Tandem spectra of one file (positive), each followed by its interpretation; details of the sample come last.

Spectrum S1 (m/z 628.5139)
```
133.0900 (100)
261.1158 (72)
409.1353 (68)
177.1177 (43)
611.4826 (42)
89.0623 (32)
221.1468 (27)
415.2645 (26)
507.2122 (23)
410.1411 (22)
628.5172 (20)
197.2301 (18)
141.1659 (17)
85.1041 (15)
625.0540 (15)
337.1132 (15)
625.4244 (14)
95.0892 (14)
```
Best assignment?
Mass differences fit NH3 to 611.4826. Low-mass fragments fit 141.1659 C10H21+. tR 7.8 min.

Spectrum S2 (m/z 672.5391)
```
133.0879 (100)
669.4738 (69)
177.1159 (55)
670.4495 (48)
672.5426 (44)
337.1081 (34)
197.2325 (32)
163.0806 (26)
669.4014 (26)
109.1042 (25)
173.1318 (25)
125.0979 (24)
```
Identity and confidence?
Tentative composition C38H74NO8+. A better scan would help confirm this. tR 8.0 min.

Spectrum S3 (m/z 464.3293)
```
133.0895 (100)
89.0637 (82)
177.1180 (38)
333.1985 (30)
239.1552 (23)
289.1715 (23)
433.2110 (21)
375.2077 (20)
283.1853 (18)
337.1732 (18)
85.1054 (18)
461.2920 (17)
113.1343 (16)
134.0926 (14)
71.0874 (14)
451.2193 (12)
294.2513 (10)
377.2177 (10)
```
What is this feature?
Low-mass fragments fit 113.1343 C8H17+, 71.0874 C5H11+. tR 7.2 min.

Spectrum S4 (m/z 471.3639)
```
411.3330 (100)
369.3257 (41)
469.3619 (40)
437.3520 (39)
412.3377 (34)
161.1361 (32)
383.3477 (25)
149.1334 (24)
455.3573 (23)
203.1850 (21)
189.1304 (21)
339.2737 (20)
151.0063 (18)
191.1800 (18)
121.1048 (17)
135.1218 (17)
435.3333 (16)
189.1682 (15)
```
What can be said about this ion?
Low-mass fragments fit 149.1334 C11H17+. tR 8.0 min.

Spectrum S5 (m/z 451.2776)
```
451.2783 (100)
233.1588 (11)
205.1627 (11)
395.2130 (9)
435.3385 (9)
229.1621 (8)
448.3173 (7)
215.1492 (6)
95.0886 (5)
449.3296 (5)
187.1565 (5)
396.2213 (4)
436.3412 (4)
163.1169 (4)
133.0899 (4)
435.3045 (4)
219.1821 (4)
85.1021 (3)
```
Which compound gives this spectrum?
Mass differences fit C4H8 to 395.2130. Low-mass fragments fit 85.1021 C6H13+. tR 7.8 min.

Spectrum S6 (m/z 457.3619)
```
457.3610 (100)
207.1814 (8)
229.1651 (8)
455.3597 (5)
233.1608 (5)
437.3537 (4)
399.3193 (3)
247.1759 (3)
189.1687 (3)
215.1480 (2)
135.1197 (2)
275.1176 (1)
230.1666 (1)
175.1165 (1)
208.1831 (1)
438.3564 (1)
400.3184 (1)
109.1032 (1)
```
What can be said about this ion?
Mass differences fit HF to 437.3537. Low-mass fragments fit 109.1032 C8H13+. tR 7.6 min.

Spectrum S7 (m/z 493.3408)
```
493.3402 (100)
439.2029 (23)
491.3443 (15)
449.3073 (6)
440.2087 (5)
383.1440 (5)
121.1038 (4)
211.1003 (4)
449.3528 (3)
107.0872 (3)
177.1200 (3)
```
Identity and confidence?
Tentative composition C29H46N2NaO3+. This ion alone may not settle the call. tR 8.0 min.

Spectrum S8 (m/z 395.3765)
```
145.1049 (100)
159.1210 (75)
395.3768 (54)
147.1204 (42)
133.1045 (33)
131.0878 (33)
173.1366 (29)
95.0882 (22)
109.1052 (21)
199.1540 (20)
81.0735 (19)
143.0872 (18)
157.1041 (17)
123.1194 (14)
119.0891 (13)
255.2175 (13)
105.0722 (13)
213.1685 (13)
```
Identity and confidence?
Unknown. tR 7.8 min.

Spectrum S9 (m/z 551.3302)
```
551.3293 (100) (C33H44FN2O4+ precursor)
549.3134 (12)
477.2539 (9) (C29H34FN2O3+ (C4H10O lost))
449.2611 (9)
495.2617 (7) (C29H36FN2O4+ (C4H8 lost))
549.3826 (4)
450.2641 (3)
493.2483 (2) (C29H34FN2O4+ (C4H10 lost))
452.2773 (2)
478.2641 (2)
337.1124 (2)
421.1899 (2) (C25H26FN2O3+)
548.3721 (2)
451.2907 (2)
```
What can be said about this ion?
Tentative composition C33H44FN2O4+. A better scan would help confirm this. (p = 0.73). tR 8.4 min.
Possible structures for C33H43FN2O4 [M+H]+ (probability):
Cc1nc2c(cc(C3CCC(C)(C)CC3)n2C)c(-c2cc(F)c3c(c2C)CCCO3)c1C(OC(C)(C)C)C(=O)O: 27%
none of these: 73%

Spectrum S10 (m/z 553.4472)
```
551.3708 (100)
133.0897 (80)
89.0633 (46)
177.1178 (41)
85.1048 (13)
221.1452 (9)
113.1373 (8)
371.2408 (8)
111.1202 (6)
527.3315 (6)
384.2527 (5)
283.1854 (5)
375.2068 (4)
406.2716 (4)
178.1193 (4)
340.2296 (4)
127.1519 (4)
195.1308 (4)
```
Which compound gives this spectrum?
Tentative composition C28H61N2O8+. This ion alone may not settle the call. Much of the strong signal is not assigned to this ion. tR 7.3 min.

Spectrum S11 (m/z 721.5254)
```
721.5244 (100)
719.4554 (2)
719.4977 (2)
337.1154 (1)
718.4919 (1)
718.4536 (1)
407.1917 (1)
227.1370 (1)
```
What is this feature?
Tentative composition C40H74NaO9+. This ion alone may not settle the call. tR 7.8 min.

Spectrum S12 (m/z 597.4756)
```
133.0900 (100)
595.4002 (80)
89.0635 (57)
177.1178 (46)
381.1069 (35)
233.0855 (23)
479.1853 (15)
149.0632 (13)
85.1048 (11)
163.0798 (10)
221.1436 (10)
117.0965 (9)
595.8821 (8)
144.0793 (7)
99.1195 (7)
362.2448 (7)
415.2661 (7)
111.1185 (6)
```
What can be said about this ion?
Low-mass fragments fit 111.1185 C8H15+. tR 7.3 min.

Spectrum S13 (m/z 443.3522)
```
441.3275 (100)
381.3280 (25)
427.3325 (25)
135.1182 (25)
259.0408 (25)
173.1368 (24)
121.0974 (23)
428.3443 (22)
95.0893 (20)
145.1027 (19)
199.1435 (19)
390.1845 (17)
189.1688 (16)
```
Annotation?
Tentative composition C29H47O3+. A better scan would help confirm this. tR 8.1 min.

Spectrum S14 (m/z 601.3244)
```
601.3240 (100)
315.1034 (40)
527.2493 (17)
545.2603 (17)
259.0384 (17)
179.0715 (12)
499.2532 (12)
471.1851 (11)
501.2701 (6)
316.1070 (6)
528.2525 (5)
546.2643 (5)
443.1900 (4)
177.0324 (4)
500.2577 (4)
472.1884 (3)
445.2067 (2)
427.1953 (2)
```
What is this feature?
Mass differences fit C4H8 to 545.2603. Ranked ion formulas (unconfirmed): C30H49O12+ 0.31. tR 8.2 min.

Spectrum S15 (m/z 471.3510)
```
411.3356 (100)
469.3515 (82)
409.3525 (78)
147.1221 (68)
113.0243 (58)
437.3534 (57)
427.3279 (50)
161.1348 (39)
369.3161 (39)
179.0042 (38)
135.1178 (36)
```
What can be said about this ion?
Tentative composition C30H47O4+. A better scan would help confirm this. tR 8.0 min.

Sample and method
Source: Homo sapiens
Mass spectrometer: maXis
Preparation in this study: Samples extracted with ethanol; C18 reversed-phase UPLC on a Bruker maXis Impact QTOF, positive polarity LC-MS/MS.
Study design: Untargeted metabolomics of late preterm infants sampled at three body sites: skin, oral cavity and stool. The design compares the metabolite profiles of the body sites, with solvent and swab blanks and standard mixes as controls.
Method: C18 RP-UPLC maXis Impact positive mode
Material: skin swab
Clinical group: healthy late preterm infant
Keywords: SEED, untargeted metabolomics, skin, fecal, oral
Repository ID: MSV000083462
